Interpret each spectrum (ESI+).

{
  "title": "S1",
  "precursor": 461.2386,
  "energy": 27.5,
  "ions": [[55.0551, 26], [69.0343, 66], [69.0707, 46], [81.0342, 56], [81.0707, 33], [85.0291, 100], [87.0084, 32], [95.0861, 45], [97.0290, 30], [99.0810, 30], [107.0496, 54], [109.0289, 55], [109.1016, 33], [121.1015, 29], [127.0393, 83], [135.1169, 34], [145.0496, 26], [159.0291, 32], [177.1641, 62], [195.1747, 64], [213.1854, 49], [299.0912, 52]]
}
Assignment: Ion C22H37O10+, likely [M+H]+ of C22H36O10; structure open. (p = 0.85).
Peaks:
  213.1854 = C13H25O2+
  195.1747 = C13H23O+
  177.1641 = C13H21+
  159.0291 = C6H7O5+
  145.0496 = C6H9O4+
  135.1169 = C10H15+
  127.0393 = C6H7O3+
  121.1015 = C9H13+
  109.1016 = C8H13+
  109.0289 = C6H5O2+
  107.0496 = C7H7O+
  99.0810 = C6H11O+
  97.0290 = C5H5O2+
  95.0861 = C7H11+
  87.0084 = C3H3O3+
  85.0291 = C4H5O2+
  81.0707 = C6H9+
  81.0342 = C5H5O+
  69.0707 = C5H9+
  69.0343 = C4H5O+
  55.0551 = C4H7+

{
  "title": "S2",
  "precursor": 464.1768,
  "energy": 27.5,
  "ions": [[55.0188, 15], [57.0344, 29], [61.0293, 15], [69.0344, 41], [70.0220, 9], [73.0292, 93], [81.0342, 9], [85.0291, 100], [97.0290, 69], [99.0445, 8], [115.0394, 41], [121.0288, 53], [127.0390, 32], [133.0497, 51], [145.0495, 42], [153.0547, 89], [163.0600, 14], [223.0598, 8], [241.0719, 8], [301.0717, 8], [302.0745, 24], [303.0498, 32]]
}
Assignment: Tentatively Gaultherin, COC(=O)c1ccccc1OC1OC(COC2OCC(O)C(O)C2O)C(O)C(O)C1O or a related isomer (C19H26O12, [M+NH4]+). Likely class: Organooxygen compounds. (p = 0.64).
Candidates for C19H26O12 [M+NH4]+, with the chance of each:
  Gaultherin, COC(=O)c1ccccc1OC1OC(COC2OCC(O)C(O)C2O)C(O)C(O)C1O (64%)
  none of these (36%)
Peaks:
  301.0717 = C16H13O6+
  241.0719 = C11H13O6+
  223.0598 = C11H11O5+
  163.0600 = C6H11O5+
  153.0547 = C8H9O3+
  145.0495 = C6H9O4+
  133.0497 = C5H9O4+
  127.0390 = C6H7O3+
  121.0288 = C7H5O2+
  115.0394 = C5H7O3+
  99.0445 = C5H7O2+
  97.0290 = C5H5O2+
  85.0291 = C4H5O2+
  81.0342 = C5H5O+
  73.0292 = C3H5O2+
  69.0344 = C4H5O+
  61.0293 = C2H5O2+
  57.0344 = C3H5O+
  55.0188 = C3H3O+

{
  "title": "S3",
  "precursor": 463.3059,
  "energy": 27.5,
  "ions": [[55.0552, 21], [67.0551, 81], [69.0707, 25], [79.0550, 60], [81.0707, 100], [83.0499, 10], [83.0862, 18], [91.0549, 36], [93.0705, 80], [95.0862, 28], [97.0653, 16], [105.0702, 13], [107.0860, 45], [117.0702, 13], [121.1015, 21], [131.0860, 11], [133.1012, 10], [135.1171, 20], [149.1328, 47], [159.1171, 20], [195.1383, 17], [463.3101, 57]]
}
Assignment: Small ions: 159.1171 C12H15+, 149.1328 C11H17+, 135.1171 C10H15+, 133.1012 C10H13+, 131.0860 C10H11+, 121.1015 C9H13+, 117.0702 C9H9+, 107.0860 C8H11+, 105.0702 C8H9+, 97.0653 C6H9O+, 95.0862 C7H11+, 93.0705 C7H9+, 91.0549 C7H7+. Possible markers: 91.0549 (benzyl or tropylium).

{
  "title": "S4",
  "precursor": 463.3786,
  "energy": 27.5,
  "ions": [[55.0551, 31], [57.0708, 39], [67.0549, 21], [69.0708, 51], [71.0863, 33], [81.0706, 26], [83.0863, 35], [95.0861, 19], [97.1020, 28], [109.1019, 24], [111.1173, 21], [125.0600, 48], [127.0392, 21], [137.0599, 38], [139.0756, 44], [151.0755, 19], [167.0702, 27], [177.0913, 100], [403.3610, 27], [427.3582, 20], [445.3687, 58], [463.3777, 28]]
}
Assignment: Ion C29H51O4+, likely [M+H]+ of C29H50O4; structure open. (p = 0.86).
Candidates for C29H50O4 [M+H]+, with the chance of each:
  CC1=C(C)C(=O)C2(CCC(C)(O)CCCC(C)CCCC(C)CCCC(C)C)OC2(C)C1=O (12%)
  Alpha-Tocospiro A, CC(=O)C1(O)C(C)=C(C)C(=O)C12CCC(C)(CCCC(C)CCCC(C)CCCC(C)C)O2 (8%)
  CC1=C(CCC(C)(O)CCCC(C)CCCC(C)CCCC(C)C)C(=O)C2(C)OC2(C)C1=O (8%)
  CC(=O)C12OC(C)(CCCC(C)CCCC(C)CCCC(C)C)CCC1(O)C(=O)C(C)=C2C (6%)
  CC1=C(C)C(=O)C2(CCC(C)(CCCC(C)CCCC(C)CCCC(C)C)O2)C(C)(O)C1=O (4%)
  none of these (62%)
Peaks:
  463.3777 = C29H51O4+ precursor
  445.3687 = C29H49O3+ loss of H2O
  427.3582 = C29H47O2+ loss of 2 H2O
  177.0913 = C11H13O2+
  167.0702 = C9H11O3+
  151.0755 = C9H11O2+
  139.0756 = C8H11O2+
  137.0599 = C8H9O2+
  127.0392 = C6H7O3+
  125.0600 = C7H9O2+
  111.1173 = C8H15+
  109.1019 = C8H13+
  97.1020 = C7H13+
  95.0861 = C7H11+
  83.0863 = C6H11+
  81.0706 = C6H9+
  71.0863 = C5H11+
  69.0708 = C5H9+
  67.0549 = C5H7+
  57.0708 = C4H9+
  55.0551 = C4H7+

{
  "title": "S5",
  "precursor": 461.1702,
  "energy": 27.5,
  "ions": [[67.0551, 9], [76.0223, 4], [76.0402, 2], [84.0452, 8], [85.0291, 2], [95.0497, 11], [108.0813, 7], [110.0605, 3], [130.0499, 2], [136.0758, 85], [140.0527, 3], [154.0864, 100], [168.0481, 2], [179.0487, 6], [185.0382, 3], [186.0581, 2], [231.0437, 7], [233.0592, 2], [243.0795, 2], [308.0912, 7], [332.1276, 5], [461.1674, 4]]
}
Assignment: Formula candidates: C18H29N4O8S+ (84% of fragment height). Small ions: 154.0864 C8H12NO2+, 136.0758 C8H10NO+, 108.0813 C7H10N+, 95.0497 C6H7O+. Possible markers: 136.0758 (tyrosine immonium).

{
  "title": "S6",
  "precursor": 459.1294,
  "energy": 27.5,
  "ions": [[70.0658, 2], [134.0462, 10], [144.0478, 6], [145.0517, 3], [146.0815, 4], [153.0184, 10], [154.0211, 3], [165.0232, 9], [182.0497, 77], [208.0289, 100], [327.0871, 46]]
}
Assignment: Likely CSc1nc(NC(=O)NC(C(=O)O)C(C)O)c2ncn(C3OC(CO)C(O)C3O)c2n1 (C16H22N6O8S, [M+H]+). Likely class: Purine nucleosides. (p = 0.73).
Candidates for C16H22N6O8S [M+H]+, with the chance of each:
  CSc1nc(NC(=O)NC(C(=O)O)C(C)O)c2ncn(C3OC(CO)C(O)C3O)c2n1 (73%)
  none of these (27%)
Peaks:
  327.0871 = C11H15N6O4S+ from *n1cnc2c(NC(=O)NC(C(=O)O)C(C)O)nc(SC)nc21
  208.0289 = C7H6N5OS+
  182.0497 = C6H8N5S+
  165.0232 = C6H5N4S+
  153.0184 = C7H5O4+
  146.0815 = C6H12NO3+
  144.0478 = C6H10NOS+
  134.0462 = C5H4N5+

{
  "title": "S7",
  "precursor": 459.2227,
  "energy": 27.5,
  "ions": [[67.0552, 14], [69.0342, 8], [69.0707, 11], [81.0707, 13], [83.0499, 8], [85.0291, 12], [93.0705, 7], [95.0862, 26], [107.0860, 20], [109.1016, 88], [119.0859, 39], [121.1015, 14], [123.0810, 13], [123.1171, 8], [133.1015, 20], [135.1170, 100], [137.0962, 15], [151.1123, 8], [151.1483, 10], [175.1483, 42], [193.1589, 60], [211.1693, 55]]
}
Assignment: Tentatively CC1=CC(=O)CC(C)(C)C1CCC(C)OC1OC(COC(=O)CC(=O)O)C(O)C(O)C1O or a related isomer (C22H34O10, [M+H]+). Likely class: Fatty Acyls. (p = 0.68).
Candidates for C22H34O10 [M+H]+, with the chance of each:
  CC1=CC(=O)CC(C)(C)C1CCC(C)OC1OC(COC(=O)CC(=O)O)C(O)C(O)C1O (68%)
  none of these (32%)
Peaks:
  211.1693 = C13H23O2+
  193.1589 = C13H21O+
  175.1483 = C13H19+
  151.1483 = C11H19+
  151.1123 = C10H15O+
  137.0962 = C9H13O+
  135.1170 = C10H15+
  133.1015 = C10H13+
  123.1171 = C9H15+
  123.0810 = C8H11O+
  121.1015 = C9H13+
  119.0859 = C9H11+
  109.1016 = C8H13+
  107.0860 = C8H11+
  95.0862 = C7H11+
  93.0705 = C7H9+
  85.0291 = C4H5O2+
  83.0499 = C5H7O+
  81.0707 = C6H9+
  69.0707 = C5H9+
  69.0342 = C4H5O+
  67.0552 = C5H7+

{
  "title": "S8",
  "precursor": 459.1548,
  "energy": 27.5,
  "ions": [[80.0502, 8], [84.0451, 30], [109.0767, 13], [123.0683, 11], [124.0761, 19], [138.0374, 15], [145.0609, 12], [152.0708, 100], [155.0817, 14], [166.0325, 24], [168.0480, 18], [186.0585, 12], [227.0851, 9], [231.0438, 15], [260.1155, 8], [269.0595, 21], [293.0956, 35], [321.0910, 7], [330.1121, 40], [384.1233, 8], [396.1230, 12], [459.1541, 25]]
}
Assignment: Ion formula probably C18H27N4O8S+. Likely class: Carboxylic acids and derivatives. (p = 0.87).
Peaks:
  459.1541 = C18H27N4O8S+ precursor
  396.1230 = C17H22N3O6S+ loss of CH5NO2
  384.1233 = C16H22N3O6S+ loss of C2H5NO2
  330.1121 = C13H20N3O5S+
  321.0910 = C15H17N2O4S+
  293.0956 = C14H17N2O3S+
  269.0595 = C11H13N2O4S+
  186.0585 = C8H12NO2S+
  168.0480 = C8H10NOS+
  166.0325 = C8H8NOS+
  155.0817 = C7H11N2O2+
  152.0708 = C8H10NO2+
  145.0609 = C5H9N2O3+
  138.0374 = C7H8NS+
  124.0761 = C7H10NO+
  123.0683 = C7H9NO+•
  109.0767 = C6H9N2+
  84.0451 = C4H6NO+
  80.0502 = C5H6N+

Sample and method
Source given for the study: Toxicodendron succedaneum
Instrument: Q Exactive
Dataset: Reference metabolome of Toxicodendron succedaneum, several tissues, redundant spectra removed
